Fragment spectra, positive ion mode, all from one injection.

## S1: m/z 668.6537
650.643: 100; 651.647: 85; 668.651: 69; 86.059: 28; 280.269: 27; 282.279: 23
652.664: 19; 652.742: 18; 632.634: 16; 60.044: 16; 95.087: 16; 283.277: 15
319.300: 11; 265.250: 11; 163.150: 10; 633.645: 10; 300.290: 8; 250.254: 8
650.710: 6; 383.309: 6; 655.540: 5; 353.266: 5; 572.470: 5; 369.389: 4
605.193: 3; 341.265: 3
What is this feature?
Ion C42H86NO4+, likely [M+H]+ of C42H85NO4; structure open. (p = 0.96). Eluted at 691 s.
Peak assignments: 60.044: C2H6NO+; 86.059: C4H8NO+; 250.254: C17H32N+; 282.279: C18H36NO+; 300.290: C18H38NO2+; 319.300: C22H39O+; 632.634: C42H82NO2+ loss of 2 H2O; 650.643: C42H84NO3+ loss of H2O; 668.651: precursor

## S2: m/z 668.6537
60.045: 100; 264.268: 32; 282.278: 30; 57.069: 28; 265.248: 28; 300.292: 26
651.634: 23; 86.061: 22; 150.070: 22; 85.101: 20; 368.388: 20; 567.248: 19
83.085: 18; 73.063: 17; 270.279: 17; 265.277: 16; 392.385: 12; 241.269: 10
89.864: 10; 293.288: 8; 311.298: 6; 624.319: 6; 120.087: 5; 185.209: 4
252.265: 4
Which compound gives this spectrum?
A weak lead: Cer 42:0;O3, C42H85NO4, [M+H]+. (p = 0.54). Eluted at 691 s.
Peak assignments: 57.069: C4H9+; 60.045: C2H6NO+; 83.085: C6H11+; 85.101: C6H13+; 86.061: C4H8NO+; 264.268: C18H34N+; 270.279: C17H36NO+; 282.278: C18H36NO+; 368.388: C24H50NO+

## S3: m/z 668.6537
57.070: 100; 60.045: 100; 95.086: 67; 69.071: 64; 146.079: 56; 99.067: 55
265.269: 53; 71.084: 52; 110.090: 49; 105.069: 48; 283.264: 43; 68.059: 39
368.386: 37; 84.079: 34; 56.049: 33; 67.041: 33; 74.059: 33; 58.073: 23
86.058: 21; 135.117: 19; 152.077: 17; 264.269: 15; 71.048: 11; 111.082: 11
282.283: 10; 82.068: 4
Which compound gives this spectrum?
Tentative composition C42H86NO4+. (p = 0.59). Eluted at 691 s.
Peak assignments: 56.049: C3H6N+; 57.070: C4H9+; 60.045: C2H6NO+; 71.048: C4H7O+; 74.059: C3H8NO+; 95.086: C7H11+; 105.069: C8H9+; 135.117: C10H15+; 264.269: C18H34N+; 283.264: C18H35O2+; 368.386: C24H50NO+

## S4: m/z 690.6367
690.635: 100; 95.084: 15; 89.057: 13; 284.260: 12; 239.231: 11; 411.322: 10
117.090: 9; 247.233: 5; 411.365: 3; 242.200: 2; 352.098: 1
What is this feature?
Ion formula C42H85NNaO4+; adduct and structure open. This ion alone may not settle the call. Eluted at 692 s.

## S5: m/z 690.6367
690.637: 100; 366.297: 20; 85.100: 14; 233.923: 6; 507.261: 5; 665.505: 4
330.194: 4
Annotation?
Ion formula C42H85NNaO4+; adduct and structure open. This ion alone may not settle the call. Eluted at 692 s.

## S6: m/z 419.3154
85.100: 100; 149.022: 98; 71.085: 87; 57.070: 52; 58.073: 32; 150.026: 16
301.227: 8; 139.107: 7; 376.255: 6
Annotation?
Ion C26H43O4+, likely [M+H]+ of C26H42O4; structure open. A better scan would help confirm this. (p = 0.88). Eluted at 692 s.
Possible structures for C26H42O4 [M+H]+ (probability): 0.12 Bis(3,5,5-trimethylhexyl) phthalate, CC(CCOC(=O)c1ccccc1C(=O)OCCC(C)CC(C)(C)C)CC(C)(C)C; 0.11 Diisononyl phthalate, CC(C)CCCCCCOC(=O)c1ccccc1C(=O)OCCCCCCC(C)C; 0.03 CC(C)CCCCCCCOC(=O)c1ccccc1C(=O)OCCCCCC(C)C; 0.74 other
Peak assignments: 57.070: C4H9+; 71.085: C5H11+; 149.022: C8H5O3+

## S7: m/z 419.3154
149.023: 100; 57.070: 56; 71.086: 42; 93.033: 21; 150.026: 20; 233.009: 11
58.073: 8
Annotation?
Formula candidates: C26H43O4+ (70% of fragment height). Top candidate: [M+H]+ of C26H42O4. Under C26H43O4+: peaks explained: 149.023 C8H5O3+, 93.033 C6H5O+, 71.086 C5H11+, 57.070 C4H9+. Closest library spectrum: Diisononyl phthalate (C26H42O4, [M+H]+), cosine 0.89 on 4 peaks; too weak to name it. Eluted at 692 s.

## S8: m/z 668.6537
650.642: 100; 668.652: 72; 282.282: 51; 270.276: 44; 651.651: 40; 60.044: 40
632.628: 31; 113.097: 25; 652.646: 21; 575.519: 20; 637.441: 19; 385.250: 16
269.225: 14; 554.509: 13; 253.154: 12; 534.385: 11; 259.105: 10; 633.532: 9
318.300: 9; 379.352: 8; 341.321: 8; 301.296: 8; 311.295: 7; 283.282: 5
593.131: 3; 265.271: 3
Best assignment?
Probably Cer 42:0;O3, C42H85NO4, as [M+H]+. Eluted at 692 s.

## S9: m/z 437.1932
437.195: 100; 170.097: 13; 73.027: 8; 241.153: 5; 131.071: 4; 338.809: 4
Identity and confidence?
Ion formula C24H30NaO6+; adduct and structure open. A better scan would help confirm this. Eluted at 693 s.

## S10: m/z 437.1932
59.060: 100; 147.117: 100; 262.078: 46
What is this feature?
Tentative composition C24H30NaO6+. A better scan would help confirm this. Some main peaks are unassigned, so the spectrum may be mixed. Eluted at 693 s.

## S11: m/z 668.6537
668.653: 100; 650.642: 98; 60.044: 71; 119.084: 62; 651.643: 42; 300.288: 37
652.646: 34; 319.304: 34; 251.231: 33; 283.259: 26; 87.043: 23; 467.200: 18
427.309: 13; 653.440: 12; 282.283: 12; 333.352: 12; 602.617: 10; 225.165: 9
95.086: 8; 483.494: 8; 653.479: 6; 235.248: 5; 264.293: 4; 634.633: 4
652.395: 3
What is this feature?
A weak lead: Cer 42:0;O3, C42H85NO4, [M+H]+. Eluted at 693 s.

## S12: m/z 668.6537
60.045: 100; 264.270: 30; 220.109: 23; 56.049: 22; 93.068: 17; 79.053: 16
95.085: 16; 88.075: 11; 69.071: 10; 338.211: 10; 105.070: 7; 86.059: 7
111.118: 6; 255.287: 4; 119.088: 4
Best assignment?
Probably Cer 42:0;O3, C42H85NO4, as [M+H]+. (p = 0.74). Eluted at 693 s.
Peak assignments: 56.049: C3H6N+; 60.045: C2H6NO+; 79.053: C6H7+; 86.059: C4H8NO+; 88.075: C4H10NO+; 95.085: C7H11+; 105.070: C8H9+

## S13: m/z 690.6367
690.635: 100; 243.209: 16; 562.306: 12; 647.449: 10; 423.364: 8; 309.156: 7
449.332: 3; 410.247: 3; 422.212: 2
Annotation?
Tentative composition C42H85NNaO4+. This ion alone may not settle the call. Eluted at 694 s.

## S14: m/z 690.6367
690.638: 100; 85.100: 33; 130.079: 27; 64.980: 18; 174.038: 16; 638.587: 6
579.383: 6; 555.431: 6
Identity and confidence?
Ion formula C42H85NNaO4+; adduct and structure open. This ion alone may not settle the call. Eluted at 694 s.

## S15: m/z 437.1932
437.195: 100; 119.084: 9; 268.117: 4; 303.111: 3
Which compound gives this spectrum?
Ion formula C24H30NaO6+; adduct and structure open. This ion alone may not settle the call. Eluted at 694 s.

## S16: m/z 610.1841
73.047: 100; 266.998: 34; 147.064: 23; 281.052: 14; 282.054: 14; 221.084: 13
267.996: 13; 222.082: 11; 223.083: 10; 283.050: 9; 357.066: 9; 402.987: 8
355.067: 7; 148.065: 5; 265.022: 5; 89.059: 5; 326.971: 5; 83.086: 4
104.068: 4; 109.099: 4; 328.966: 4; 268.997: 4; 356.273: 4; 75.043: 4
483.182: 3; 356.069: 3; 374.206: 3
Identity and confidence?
Likely siloxane background ion. (p = 0.95). Eluted at 695 s.

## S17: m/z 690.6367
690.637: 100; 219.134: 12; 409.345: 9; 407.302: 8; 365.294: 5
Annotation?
Tentative composition C42H85NNaO4+. This ion alone may not settle the call. Eluted at 695 s.

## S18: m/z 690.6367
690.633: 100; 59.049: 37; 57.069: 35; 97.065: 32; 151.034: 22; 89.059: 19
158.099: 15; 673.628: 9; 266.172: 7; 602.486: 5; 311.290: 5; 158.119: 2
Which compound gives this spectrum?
A weak lead: Cer 42:0;O3, C42H85NO4, [M+Na]+. This ion alone may not settle the call. (p = 0.68). Eluted at 695 s.
Peak assignments: 57.069: C4H9+; 59.049: C3H7O+; 97.065: C6H9O+; 266.172: C13H25NNaO3+; 690.633: precursor

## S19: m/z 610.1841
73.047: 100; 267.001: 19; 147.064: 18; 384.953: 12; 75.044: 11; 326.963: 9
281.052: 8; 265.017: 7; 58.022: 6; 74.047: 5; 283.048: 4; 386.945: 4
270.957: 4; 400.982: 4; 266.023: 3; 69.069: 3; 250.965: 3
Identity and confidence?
Likely siloxane background ion. (p = 0.95). Eluted at 695 s.

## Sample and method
Source: Tunicata
MS platform: 6545 Q-TOF LC/MS
Preparation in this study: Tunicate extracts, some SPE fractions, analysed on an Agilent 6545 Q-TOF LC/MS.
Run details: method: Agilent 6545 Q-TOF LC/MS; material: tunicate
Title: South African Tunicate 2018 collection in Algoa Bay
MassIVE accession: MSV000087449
